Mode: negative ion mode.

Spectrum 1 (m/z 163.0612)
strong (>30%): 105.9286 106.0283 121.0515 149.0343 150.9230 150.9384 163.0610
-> Ion formula probably C6H11O5-. RT = 228 s Energy setting: 25.

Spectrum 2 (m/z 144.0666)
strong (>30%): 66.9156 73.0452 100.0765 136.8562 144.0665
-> C6H10NO3-; most likely C6H11NO3 as [M-H]-. No structure assigned. RT = 257 s Energy setting: 25.

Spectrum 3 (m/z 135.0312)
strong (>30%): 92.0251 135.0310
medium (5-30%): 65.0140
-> Ion formula C5H3N4O-; adduct and structure open. A better scan would help confirm this. RT = 244 s Energy setting: 25.
Peak formulas, by exact mass: 65.0140 C3HN2- (loss of C2H2N2O); 92.0251 C4H2N3- (loss of HNCO); 135.0310 C5H3N4O- (precursor)

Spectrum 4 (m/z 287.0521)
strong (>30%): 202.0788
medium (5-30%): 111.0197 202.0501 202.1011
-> Losses from the precursor: C6H8O6 to 111.0197. RT = 236 s Energy setting: 25.

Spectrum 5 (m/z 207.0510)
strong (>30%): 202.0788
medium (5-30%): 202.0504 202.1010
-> Ion formula probably C7H11O7-. This ion alone may not settle the call. Some main peaks are unassigned, so the spectrum may be mixed. RT = 234 s Energy setting: 25.

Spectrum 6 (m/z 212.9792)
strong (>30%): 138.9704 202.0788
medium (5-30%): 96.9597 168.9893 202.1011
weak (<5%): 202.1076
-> Ion formula C4F7O2-; adduct and structure open. Some main peaks are unassigned, so the spectrum may be mixed. RT = 277 s Energy setting: 25.

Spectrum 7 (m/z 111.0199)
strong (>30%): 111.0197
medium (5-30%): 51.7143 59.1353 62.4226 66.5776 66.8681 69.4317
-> Ion formula C4H3N2O2-; adduct and structure open. May be an in-source fragment. Some main peaks are unassigned, so the spectrum may be mixed. RT = 275 s Energy setting: 25.

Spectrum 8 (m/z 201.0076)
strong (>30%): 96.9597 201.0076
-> Ion formula probably C4H9O7S-. RT = 209 s Energy setting: 25.
Peak formulas, by exact mass: 96.9597 HO4S-; 201.0076 C4H9O7S- (precursor)

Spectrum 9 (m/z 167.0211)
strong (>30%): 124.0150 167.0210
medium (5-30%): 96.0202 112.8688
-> Tentatively Uric acid, O=c1[nH]c(=O)c2[nH]c(O)nc2[nH]1 or a related isomer (C5H4N4O3, [M-H]-). RT = 236 s Energy setting: 25.
Peak formulas, by exact mass: 96.0202 C3H2N3O- (loss of C2HNO2); 124.0150 C4H2N3O2- (loss of HNCO); 167.0210 C5H3N4O3- (precursor)
Candidates for C5H4N4O3 [M-H]-, with the chance of each: Uric acid, O=c1[nH]c(=O)c2[nH]c(O)nc2[nH]1 48%; 3-hydroxy-7H-purine-2,6-dione, O=c1[nH]c(=O)n(O)c2nc[nH]c12 5%; something else 47%

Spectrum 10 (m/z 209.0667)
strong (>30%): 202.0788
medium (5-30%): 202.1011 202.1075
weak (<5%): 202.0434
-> Ion formula C7H13O7-; adduct and structure open. Some main peaks are unassigned, so the spectrum may be mixed. RT = 213 s Energy setting: 25.

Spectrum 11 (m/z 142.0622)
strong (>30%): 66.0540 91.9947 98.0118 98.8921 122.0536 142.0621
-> C5H8N3O2-; most likely C5H9N3O2 as [M-H]-. No structure assigned. Some main peaks are unassigned, so the spectrum may be mixed. RT = 235 s Energy setting: 25.

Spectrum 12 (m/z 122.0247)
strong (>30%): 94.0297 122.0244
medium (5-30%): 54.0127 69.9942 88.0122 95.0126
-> C6H4NO2-; most likely C6H5NO2 as [M-H]-. No structure assigned. RT = 230 s Energy setting: 25.
Peak formulas, by exact mass: 69.9942 C2NO2- (loss of C4H4); 94.0297 C5H4NO- (loss of CO); 95.0126 C5H3O2- (loss of HCN); 122.0244 C6H4NO2- (precursor)

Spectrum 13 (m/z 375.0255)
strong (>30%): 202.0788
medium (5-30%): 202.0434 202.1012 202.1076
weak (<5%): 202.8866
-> Probably not a sample metabolite as such: copper adduct ion, CuC13H16N2O7-. RT = 270 s Energy setting: 25.

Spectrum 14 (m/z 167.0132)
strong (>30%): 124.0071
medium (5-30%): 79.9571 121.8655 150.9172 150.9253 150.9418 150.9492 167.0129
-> Losses from the precursor: HNCO to 124.0071. Candidate ion formulas, none certain: C3H7N2O4S- 0.23. RT = 219 s Energy setting: 25.

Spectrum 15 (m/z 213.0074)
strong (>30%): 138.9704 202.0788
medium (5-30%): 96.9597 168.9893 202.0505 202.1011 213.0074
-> Ion formula probably C5H9O7S-. Some main peaks are unassigned, so the spectrum may be mixed. The spectrum may be mixed. RT = 277 s Energy setting: 25.

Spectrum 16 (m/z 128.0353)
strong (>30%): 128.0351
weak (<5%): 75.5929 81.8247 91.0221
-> Ion formula probably C5H6NO3-. A better scan would help confirm this. RT = 275 s Energy setting: 25.

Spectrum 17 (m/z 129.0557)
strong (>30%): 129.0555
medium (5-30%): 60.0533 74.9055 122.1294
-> Ion formula C6H9O3-; adduct and structure open. RT = 210 s Energy setting: 25.

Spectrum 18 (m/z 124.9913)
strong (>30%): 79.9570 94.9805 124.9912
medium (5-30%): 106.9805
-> [M-H]- of C2H6O4S, probably Isethionic acid, O=S(=O)(O)CCO. RT = 213 s Energy setting: 25.
Peak formulas, by exact mass: 94.9805 CH3O3S- (loss of CH2O); 106.9805 C2H3O3S- (loss of H2O); 124.9912 C2H5O4S- (precursor)
Candidates for C2H6O4S [M-H]-, with the chance of each: Isethionic acid, O=S(=O)(O)CCO 88%; something else 12%

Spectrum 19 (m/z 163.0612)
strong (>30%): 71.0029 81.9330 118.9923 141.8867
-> Ion formula probably C6H11O5-. The spectrum may be mixed. RT = 205 s Energy setting: 25.

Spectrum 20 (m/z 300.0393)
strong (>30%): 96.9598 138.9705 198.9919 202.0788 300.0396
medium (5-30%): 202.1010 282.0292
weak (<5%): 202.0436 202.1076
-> C8H14NO9S-; most likely C8H15NO9S as [M-H]-. No structure assigned. RT = 233 s Energy setting: 25.
Peak formulas, by exact mass: 96.9598 HO4S-; 138.9705 C2H3O5S-; 198.9919 C4H7O7S-; 300.0396 C8H14NO9S- (precursor)
Candidates for C8H15NO9S [M-H]-, with the chance of each: N-Acetylglucosamine 6-sulfate, CC(=O)NC1C(O)OC(COS(=O)(=O)O)C(O)C1O 41%; CC(=O)NC1C(O)OC(CO)C(OS(=O)(=O)O)C1O 25%; N-Acetylgalactosamine 6-sulfate, CC(=O)NC(C=O)C(O)C(O)C(O)COS(=O)(=O)O 7%; N-acetyl-d-galactosamine 4-sulfate, CC(=O)NC(C=O)C(O)C(OS(=O)(=O)O)C(O)CO 6%; CC(=O)C(=O)C(N)C(O)C(O)C(O)COS(=O)(=O)O 5%; something else 16%

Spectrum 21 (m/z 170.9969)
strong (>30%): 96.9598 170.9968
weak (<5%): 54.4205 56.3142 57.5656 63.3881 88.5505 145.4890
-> Ion formula C3H7O6S-; adduct and structure open. Class: Organic sulfuric acids and derivatives. A better scan would help confirm this. RT = 215 s Energy setting: 25.
Peak formulas, by exact mass: 96.9598 HO4S- (loss of C3H6O2); 170.9968 C3H7O6S- (precursor)

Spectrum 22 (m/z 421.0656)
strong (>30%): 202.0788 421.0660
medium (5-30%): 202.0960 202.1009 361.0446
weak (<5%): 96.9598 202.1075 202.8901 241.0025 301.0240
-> Ion formula probably C12H21O14S-. RT = 211 s Energy setting: 25.

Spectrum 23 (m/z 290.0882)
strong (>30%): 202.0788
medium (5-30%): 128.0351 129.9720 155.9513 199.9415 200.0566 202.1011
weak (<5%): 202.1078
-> Ion formula probably C11H16NO8-. The call may need more than this one scan. Some main peaks are unassigned, so the spectrum may be mixed. The spectrum may be mixed. RT = 275 s Energy setting: 25.

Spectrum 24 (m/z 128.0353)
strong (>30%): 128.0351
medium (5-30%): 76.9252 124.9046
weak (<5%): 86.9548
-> Ion formula probably C5H6NO3-. RT = 268 s Energy setting: 25.

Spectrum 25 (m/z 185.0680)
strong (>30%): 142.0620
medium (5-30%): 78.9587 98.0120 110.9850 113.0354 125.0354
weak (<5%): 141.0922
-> Losses from the precursor: HNCO to 142.0620. Candidate ion formulas, none certain: C6H9N4O3- 0.80. If right, neutral C6H10N4O3, [M-H]-. Under C6H9N4O3-: main product ions: 142.0620 C5H8N3O2-, 125.0354 C5H5N2O2-, 113.0354 C4H5N2O2-. RT = 233 s Energy setting: 25.

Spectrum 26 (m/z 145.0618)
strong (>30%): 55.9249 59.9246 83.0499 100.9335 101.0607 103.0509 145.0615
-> Ion formula probably C5H9N2O3-. RT = 226 s Energy setting: 25.

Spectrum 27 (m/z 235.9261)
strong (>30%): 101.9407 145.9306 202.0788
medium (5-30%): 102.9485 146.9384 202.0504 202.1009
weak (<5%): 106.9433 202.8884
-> Reads as inorganic or metal-containing ion. RT = 236 s Energy setting: 25.

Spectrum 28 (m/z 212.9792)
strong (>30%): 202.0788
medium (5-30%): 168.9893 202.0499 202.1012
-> Ion formula C4F7O2-; adduct and structure open. Some main peaks are unassigned, so the spectrum may be mixed. RT = 236 s Energy setting: 25.

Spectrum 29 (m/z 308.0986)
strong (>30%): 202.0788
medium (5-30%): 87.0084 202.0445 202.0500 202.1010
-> Ion formula C11H18NO9-; adduct and structure open. Some main peaks are unassigned, so the spectrum may be mixed. RT = 238 s Energy setting: 25.

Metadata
Organism: Homo sapiens
Instrument: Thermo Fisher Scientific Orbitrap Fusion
Material: infant stool
Extract: methanol
Clinical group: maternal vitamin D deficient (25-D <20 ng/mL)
Run details: sample source: Infant Stool MS Ionization; chromatography: Reversed phase; Phenomenex Luna C18 (100 mm x 1 mm, 3-micron, 100 angstrom Pore); vitamin d status: Low
Title: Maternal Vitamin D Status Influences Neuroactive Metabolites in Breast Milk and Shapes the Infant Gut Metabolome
